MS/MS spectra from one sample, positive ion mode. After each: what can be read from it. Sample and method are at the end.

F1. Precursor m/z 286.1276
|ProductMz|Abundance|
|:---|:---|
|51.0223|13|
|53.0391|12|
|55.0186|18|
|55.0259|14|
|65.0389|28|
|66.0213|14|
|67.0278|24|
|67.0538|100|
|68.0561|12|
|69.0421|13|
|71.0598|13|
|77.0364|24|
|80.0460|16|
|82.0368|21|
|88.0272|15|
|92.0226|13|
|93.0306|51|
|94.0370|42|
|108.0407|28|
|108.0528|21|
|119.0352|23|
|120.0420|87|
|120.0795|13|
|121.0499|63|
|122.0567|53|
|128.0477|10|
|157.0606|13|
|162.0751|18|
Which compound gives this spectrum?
Low-mass fragments fit 71.0598 C3H7N2+, 67.0278 C3H3N2+, 65.0389 C5H5+, 55.0186 C3H3O+, 53.0391 C4H5+. Formula: undetermined. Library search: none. RT = 0.9 min

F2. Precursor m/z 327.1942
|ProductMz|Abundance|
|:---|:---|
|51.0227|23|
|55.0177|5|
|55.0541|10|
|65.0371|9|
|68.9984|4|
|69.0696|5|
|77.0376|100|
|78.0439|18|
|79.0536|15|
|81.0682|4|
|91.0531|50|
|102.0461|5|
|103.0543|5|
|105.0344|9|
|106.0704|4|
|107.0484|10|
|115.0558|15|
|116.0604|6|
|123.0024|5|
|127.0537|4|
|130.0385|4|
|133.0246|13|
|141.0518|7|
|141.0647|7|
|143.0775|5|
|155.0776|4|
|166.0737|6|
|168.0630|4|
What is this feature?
Likely formula C21H26O3 ([M+H]+, ion C21H27O3+). RT = 2.1 min.
Fragment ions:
  m/z 51.0227 C4H3+
  m/z 55.0177 C3H3O+
  m/z 55.0541 C4H7+
  m/z 65.0371 C5H5+
  m/z 68.9984 C3HO2+
  m/z 69.0696 C5H9+
  m/z 77.0376 C6H5+
  m/z 79.0536 C6H7+
  m/z 91.0531 C7H7+
  m/z 103.0543 C8H7+
  m/z 105.0344 C7H5O+
  m/z 107.0484 C7H7O+
  m/z 127.0537 C10H7+

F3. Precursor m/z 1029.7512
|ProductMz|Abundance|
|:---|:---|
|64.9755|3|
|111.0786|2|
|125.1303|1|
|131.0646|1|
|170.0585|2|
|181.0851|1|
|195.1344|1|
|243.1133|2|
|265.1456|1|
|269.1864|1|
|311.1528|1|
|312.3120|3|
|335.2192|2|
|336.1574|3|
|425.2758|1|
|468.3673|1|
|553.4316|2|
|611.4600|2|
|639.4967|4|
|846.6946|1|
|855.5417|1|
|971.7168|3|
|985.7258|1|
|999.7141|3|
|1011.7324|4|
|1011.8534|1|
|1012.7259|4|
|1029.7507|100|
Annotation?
Mass differences fit NH3 to 1012.7259. Formula: undetermined. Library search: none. RT = 2.3 min

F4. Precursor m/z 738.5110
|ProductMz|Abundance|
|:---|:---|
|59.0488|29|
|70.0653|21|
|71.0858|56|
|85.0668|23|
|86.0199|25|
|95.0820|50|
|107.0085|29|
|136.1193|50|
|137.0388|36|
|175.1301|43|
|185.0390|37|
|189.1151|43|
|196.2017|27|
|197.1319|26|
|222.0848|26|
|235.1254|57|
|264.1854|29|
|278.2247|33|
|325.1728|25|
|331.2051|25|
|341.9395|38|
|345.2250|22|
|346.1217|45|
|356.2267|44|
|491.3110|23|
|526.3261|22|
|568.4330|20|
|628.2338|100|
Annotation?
Low-mass fragments fit 71.0858 C5H11+, 70.0653 C4H8N+, 59.0488 C3H7O+. Commonly read as 70.0653 (proline immonium), though other structures fit. Formula: undetermined. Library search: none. RT = 2.9 min

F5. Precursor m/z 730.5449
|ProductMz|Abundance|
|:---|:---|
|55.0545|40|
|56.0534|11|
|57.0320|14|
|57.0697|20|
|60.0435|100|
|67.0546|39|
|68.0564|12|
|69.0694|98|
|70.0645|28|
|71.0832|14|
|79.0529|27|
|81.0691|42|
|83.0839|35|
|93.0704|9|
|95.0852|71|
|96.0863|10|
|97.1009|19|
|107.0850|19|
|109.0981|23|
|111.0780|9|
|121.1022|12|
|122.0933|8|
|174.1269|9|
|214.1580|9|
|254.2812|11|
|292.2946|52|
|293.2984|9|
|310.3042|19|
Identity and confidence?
Low-mass fragments fit 121.1022 C9H13+, 97.1009 C7H13+, 93.0704 C7H9+, 83.0839 C6H11+, 70.0645 C4H8N+, 69.0694 C5H9+, 67.0546 C5H7+, 60.0435 C2H6NO+, 57.0697 C4H9+, 57.0320 C3H5O+, 55.0545 C4H7+. Commonly read as 70.0645 (proline immonium), though other structures fit. Formula: undetermined. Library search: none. RT = 2.9 min

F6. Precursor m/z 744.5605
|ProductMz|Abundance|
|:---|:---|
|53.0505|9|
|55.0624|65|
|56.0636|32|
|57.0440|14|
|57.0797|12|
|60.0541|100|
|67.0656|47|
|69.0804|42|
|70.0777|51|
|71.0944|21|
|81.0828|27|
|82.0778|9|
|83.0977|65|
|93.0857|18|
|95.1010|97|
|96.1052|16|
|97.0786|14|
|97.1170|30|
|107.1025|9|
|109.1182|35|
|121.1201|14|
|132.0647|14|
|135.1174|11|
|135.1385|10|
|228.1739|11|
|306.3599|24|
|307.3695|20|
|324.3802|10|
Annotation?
Low-mass fragments fit 135.1174 C10H15+, 132.0647 C5H10NO3+, 57.0440 C2H5N2+. Formula: undetermined. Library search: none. RT = 3.0 min

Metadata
Organism or sample type: Antarctic bacteria
Mass spectrometer: Agilent QTOF
Study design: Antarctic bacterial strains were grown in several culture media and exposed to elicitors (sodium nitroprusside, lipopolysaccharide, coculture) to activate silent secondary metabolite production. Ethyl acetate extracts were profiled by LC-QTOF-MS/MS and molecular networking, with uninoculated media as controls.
This injection: medium: IMA; treatment: lipopolysaccharide (LPS)
Dataset: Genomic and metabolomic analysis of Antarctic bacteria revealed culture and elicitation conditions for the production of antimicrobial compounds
